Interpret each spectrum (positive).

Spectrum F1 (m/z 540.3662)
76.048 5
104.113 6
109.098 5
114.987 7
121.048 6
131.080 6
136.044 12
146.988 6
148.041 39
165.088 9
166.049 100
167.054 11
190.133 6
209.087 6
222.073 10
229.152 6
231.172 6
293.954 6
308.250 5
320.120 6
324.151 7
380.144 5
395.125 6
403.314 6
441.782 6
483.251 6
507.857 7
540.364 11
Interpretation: Likely Phe-DCA, CC(CCC(=O)NC(Cc1ccccc1)C(=O)O)C1CCC2C3CCC4CC(O)CCC4(C)C3CC(O)C12C or a close isomer (C33H49NO5, [M+H]+). This scan alone may not settle the call. Estimated probability 0.75. Observed at 537 s.
Annotated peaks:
  148.041 C8H6NO2+
  166.049 C8H8NO3+
  231.172 C16H23O+
  540.364 C33H50NO5+ precursor
Structure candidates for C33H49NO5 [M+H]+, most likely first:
  0.14 Phe-DCA, CC(CCC(=O)NC(Cc1ccccc1)C(=O)O)C1CCC2C3CCC4CC(O)CCC4(C)C3CC(O)C12C
  0.06 CC(CCC(=O)NC(Cc1ccccc1)C(=O)O)C1CCC2C3C(O)CC4CCCCC4(C)C3CC(O)C12C (in silico)
  0.04 Phenylalanine conjugated chenodeoxycholic acid, CC(CCC(=O)NC(Cc1ccccc1)C(=O)O)C1CCC2C3C(O)CC4CC(O)CCC4(C)C3CCC12C
  0.76 none of these

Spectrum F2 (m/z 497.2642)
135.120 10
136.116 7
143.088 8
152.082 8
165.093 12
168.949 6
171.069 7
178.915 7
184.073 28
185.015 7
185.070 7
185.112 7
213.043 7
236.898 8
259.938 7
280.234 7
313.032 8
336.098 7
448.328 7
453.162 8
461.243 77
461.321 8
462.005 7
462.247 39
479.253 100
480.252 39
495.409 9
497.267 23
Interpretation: Tentative composition C28H37N2O6+. Estimated probability 0.59. Observed at 539 s.
Annotated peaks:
  185.070 C11H9N2O+
  461.243 C28H33N2O4+ (loss of 2 H2O)
  479.253 C28H35N2O5+ (loss of H2O)
  497.267 C28H37N2O6+ precursor

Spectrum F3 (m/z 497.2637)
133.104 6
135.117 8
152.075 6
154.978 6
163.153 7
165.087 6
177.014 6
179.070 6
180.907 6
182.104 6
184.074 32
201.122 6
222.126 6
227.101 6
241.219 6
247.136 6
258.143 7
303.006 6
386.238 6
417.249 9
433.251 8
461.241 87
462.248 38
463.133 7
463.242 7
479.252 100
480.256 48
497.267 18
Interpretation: Mass differences fit H2O to 479.252, 2 H2O to 461.241. Observed at 541 s.

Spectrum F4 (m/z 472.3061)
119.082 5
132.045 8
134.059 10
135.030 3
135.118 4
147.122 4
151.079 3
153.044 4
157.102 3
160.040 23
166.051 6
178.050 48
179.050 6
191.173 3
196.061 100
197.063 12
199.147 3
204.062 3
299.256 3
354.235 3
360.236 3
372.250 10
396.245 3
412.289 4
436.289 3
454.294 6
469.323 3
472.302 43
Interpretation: Tentative composition C28H42NO5+. Estimated probability 0.65. Observed at 555 s.
Annotated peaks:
  132.045 C8H6NO+
  134.059 C8H8NO+
  160.040 C9H6NO2+
  166.051 C8H8NO3+
  178.050 C9H8NO3+
  196.061 C9H10NO4+
  372.250 C23H34NO3+
  454.294 C28H40NO4+ (loss of H2O)
  472.302 C28H42NO5+ precursor

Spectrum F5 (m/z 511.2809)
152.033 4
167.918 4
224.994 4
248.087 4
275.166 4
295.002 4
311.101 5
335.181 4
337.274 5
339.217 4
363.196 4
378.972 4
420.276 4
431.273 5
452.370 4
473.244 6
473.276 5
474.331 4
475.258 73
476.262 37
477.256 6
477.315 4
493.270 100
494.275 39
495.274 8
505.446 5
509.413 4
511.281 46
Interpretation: C29H39N2O6+; most likely C29H38N2O6 as [M+H]+. No structure assigned. Estimated probability 0.84. Observed at 570 s.
Annotated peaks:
  311.101 C17H15N2O4+
  335.181 C26H23+
  431.273 C28H35N2O2+ (loss of CH4O4)
  475.258 C29H35N2O4+ (loss of 2 H2O)
  493.270 C29H37N2O5+ (loss of H2O)
  511.281 C29H39N2O6+ precursor
Structure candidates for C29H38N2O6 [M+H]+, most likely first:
  0.31 Maltophilin, CCC1CC2CC3C4CC=CC(=O)NCCC(O)C5NC(=O)C(=C(O)C=CC4CC(=O)C3C2C1C)C5=O
  0.69 none of these

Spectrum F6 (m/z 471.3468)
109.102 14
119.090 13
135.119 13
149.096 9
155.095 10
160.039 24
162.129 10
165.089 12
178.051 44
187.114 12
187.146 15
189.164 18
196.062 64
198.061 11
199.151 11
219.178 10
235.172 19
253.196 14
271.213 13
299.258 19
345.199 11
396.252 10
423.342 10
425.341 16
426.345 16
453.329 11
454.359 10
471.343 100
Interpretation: The ion is C30H47O4+. This scan alone may not settle the call. Observed at 570 s.

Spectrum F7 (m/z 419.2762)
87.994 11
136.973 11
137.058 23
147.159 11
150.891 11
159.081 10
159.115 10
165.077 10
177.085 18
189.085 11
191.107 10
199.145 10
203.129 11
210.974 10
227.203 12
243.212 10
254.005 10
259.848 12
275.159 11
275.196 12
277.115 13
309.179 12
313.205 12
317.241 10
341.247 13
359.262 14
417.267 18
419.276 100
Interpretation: Tentative composition C25H39O5+. This scan alone may not settle the call. Observed at 571 s.

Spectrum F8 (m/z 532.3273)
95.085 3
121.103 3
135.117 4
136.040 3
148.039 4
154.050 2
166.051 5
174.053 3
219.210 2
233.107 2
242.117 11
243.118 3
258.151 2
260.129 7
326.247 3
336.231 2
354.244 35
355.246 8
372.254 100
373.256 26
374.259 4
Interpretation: Formula candidates: C30H46NO7+, score 0.33. Observed at 578 s.

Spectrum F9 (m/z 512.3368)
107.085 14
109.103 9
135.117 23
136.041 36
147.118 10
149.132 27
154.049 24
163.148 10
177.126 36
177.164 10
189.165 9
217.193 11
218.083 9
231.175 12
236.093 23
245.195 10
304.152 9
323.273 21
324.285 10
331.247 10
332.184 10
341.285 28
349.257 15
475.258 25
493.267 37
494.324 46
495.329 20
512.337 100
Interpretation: C31H46NO5+; most likely C31H45NO5 as [M+H]+. No structure assigned. Likely class: Steroids and steroid derivatives. This scan alone may not settle the call. Estimated probability 0.91. Observed at 596 s.
Annotated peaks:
  107.085 C8H11+
  135.117 C10H15+
  136.041 C7H6NO2+
  147.118 C11H15+
  149.132 C11H17+
  154.049 C7H8NO3+
  163.148 C12H19+
  177.126 C12H17O+
  177.164 C13H21+
  189.165 C14H21+
  217.193 C16H25+
  218.083 C12H12NO3+
  231.175 C16H23O+
  236.093 C12H14NO4+
  304.152 C17H22NO4+
  323.273 C24H35+
  331.247 C18H35O5+
  332.184 C19H26NO4+
  341.285 C24H37O+
  494.324 C31H44NO4+ (loss of H2O)
  512.337 C31H46NO5+ precursor
Structure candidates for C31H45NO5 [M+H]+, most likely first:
  0.16 CC(CCC(=O)Nc1ccc(O)c(C(=O)O)c1)C1CCC2C3CCC4CC(O)CCC4(C)C3CCC12C (in silico)
  0.05 CC(CCC(=O)Nc1ccc(O)c(C(=O)O)c1)C1CCC2C3C(O)CC4CCCCC4(C)C3CCC12C
  0.79 none of these

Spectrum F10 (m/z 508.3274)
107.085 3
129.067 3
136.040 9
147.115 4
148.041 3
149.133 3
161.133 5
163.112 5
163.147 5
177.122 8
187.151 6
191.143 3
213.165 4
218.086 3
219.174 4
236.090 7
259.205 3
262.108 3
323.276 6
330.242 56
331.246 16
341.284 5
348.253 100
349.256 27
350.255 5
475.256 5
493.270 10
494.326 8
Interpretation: Tentative composition C28H46NO7+. Estimated probability 0.79. Observed at 597 s.
Annotated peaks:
  136.040 C7H6NO2+
  161.133 C12H17+
  163.112 C11H15O+
  163.147 C12H19+
  236.090 C12H14NO4+
  323.276 C24H35+
  330.242 C21H32NO2+
  341.284 C24H37O+
  348.253 C21H34NO3+

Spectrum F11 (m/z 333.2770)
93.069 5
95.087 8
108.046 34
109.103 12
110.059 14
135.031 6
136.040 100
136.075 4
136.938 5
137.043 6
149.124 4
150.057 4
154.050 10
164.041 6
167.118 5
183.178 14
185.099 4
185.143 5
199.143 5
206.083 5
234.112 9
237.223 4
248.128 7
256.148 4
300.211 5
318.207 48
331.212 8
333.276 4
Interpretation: Small ions: 109.103 C8H13+, 95.087 C7H11+. Observed at 602 s.

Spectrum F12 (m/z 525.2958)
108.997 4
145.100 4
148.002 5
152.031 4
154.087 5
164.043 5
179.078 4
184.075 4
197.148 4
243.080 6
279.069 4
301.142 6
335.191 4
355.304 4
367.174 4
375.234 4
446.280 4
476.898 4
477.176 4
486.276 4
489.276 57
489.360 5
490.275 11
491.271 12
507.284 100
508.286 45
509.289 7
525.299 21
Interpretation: C30H41N2O6+; most likely C30H40N2O6 as [M+H]+. No structure assigned. Estimated probability 0.72. Observed at 607 s.
Annotated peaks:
  154.087 C8H12NO2+
  375.234 C26H31O2+
  489.276 C30H37N2O4+ (loss of 2 H2O)
  507.284 C30H39N2O5+ (loss of H2O)
  525.299 C30H41N2O6+ precursor

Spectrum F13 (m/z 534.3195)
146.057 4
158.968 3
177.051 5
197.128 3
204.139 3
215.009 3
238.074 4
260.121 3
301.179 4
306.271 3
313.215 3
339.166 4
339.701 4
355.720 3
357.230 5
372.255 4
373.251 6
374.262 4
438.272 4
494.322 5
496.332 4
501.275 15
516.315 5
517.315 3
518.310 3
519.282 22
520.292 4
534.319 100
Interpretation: Tentative composition C28H49NNaO5S+. Another ion of the same compound would help confirm this. Estimated probability 0.70. Observed at 612 s.
Annotated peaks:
  146.057 C7H9NNaO+
  177.051 C8H10NaO3+
  339.166 C18H27O4S+
  438.272 C24H40NO4S+ (loss of C4H9NaO)
  516.315 C28H47NNaO4S+ (loss of H2O)
  534.319 C28H49NNaO5S+ precursor

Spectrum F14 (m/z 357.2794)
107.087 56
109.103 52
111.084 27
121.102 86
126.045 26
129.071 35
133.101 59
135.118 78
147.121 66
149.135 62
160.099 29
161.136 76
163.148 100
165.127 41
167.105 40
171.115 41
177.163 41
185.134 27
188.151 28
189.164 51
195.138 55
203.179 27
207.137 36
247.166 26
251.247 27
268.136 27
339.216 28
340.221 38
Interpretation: Tentative composition C24H37O2+. Observed at 615 s.

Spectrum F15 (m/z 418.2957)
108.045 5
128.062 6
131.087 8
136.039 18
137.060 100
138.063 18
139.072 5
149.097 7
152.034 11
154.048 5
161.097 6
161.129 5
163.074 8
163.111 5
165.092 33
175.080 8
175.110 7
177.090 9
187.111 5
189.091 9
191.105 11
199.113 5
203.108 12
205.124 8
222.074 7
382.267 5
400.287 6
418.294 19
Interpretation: A weak lead: FA 18:1 amide of 5-aminosalicylic acid, C25H39NO4, [M+H]+. This scan alone may not settle the call. Estimated probability 0.67. Observed at 627 s.
Annotated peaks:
  108.045 C6H6NO+
  131.087 C10H11+
  136.039 C7H6NO2+
  137.060 C8H9O2+
  149.097 C10H13O+
  152.034 C7H6NO3+
  161.097 C11H13O+
  163.074 C10H11O2+
  163.111 C11H15O+
  165.092 C10H13O2+
  177.090 C11H13O2+
  187.111 C13H15O+
  189.091 C12H13O2+
  191.105 C12H15O2+
  199.113 C14H15O+
  203.108 C13H15O2+
  205.124 C13H17O2+
  222.074 C11H12NO4+
  400.287 C25H38NO3+ (loss of H2O)
  418.294 C25H40NO4+ precursor

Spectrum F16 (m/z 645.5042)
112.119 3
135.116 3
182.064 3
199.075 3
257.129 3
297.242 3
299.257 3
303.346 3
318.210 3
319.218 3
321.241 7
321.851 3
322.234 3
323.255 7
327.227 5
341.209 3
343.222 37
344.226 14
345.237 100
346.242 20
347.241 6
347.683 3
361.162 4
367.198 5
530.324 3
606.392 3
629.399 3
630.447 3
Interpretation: Formula candidates: C35H69N2O8+, score 0.14. Observed at 632 s.

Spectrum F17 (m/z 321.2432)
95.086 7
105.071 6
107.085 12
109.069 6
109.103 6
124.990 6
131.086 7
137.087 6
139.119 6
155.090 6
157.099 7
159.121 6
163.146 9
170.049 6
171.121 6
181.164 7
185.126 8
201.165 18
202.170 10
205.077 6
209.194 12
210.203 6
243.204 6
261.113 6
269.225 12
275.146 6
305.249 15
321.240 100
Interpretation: Tentative composition C20H33O3+. Observed at 641 s.

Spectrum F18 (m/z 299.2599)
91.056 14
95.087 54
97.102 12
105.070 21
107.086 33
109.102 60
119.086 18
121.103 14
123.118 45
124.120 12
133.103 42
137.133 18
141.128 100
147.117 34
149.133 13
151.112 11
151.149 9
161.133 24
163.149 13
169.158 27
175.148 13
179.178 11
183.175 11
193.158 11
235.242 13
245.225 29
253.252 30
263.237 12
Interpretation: Tentatively 10-Oxooctadecanoic acid, CCCCCCCCC(=O)CCCCCCCCC(=O)O (C18H34O3, [M+H]+). This scan alone may not settle the call. Estimated probability 0.57. Observed at 641 s.
Annotated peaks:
  91.056 C7H7+
  95.087 C7H11+
  97.102 C7H13+
  105.070 C8H9+
  107.086 C8H11+
  109.102 C8H13+
  119.086 C9H11+
  121.103 C9H13+
  123.118 C9H15+
  133.103 C10H13+
  137.133 C10H17+
  141.128 C9H17O+
  147.117 C11H15+
  149.133 C11H17+
  151.112 C10H15O+
  151.149 C11H19+
  161.133 C12H17+
  163.149 C12H19+
  169.158 C11H21O+
  179.178 C13H23+
  183.175 C12H23O+
  235.242 C17H31+ (loss of CH2O2 + H2O)
  245.225 C18H29+ (loss of 3 H2O)
  253.252 C17H33O+ (loss of CH2O2)
  263.237 C18H31O+ (loss of 2 H2O)
Structure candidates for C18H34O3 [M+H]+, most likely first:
  0.57 10-Oxooctadecanoic acid, CCCCCCCCC(=O)CCCCCCCCC(=O)O
  0.03 FA 18:1+1O, CCCCCCCCC1OC1CCCCCCCC(=O)O
  0.40 none of these

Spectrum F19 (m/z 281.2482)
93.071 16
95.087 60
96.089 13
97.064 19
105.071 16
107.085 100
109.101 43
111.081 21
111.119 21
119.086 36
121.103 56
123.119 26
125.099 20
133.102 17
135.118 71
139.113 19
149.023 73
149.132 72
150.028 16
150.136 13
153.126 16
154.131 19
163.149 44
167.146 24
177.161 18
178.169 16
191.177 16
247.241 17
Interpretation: Tentative composition C18H33O2+. Estimated probability 0.76. Observed at 643 s.
Annotated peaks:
  93.071 C7H9+
  95.087 C7H11+
  97.064 C6H9O+
  105.071 C8H9+
  107.085 C8H11+
  109.101 C8H13+
  111.081 C7H11O+
  111.119 C8H15+
  119.086 C9H11+
  123.119 C9H15+
  133.102 C10H13+
  135.118 C10H15+
  139.113 C9H15O+
  149.132 C11H17+
  153.126 C10H17O+
  163.149 C12H19+

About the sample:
Organism or sample type: Homo sapiens
Instrument: maXis
Study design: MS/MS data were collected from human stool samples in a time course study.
Method: maXis instrument, MS/MS
Material: stool
Title: Human Stool Study from Human Stool
MassIVE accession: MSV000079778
